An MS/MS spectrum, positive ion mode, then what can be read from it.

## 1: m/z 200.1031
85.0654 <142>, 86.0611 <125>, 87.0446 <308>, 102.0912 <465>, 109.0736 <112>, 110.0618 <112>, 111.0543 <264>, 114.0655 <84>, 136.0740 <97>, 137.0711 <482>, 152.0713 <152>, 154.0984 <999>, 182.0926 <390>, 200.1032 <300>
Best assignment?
Ion formula probably C8H14N3O3+. RT 24 s.
Assigned peaks: 200.1032 = C8H14N3O3+ precursor; 182.0926 = C8H12N3O2+; 154.0984 = C7H12N3O+; 137.0711 = C7H9N2O+; 114.0655 = C4H8N3O+; 111.0543 = C5H7N2O+; 102.0912 = C5H12NO+; 87.0446 = C4H7O2+; 86.0611 = C4H8NO+; 85.0654 = C5H9O+

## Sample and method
Source given for the study: food metagenome
Acquired on: maXis
Preparation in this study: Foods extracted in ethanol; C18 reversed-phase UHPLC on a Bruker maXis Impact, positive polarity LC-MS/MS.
Extract: ethanol
Method: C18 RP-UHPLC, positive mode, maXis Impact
Dose: 1x dilution
Material: food
Title: FOOD Project - Plate 1
Tags: Global FoodOmics, plate_1, simple and complex
Accession: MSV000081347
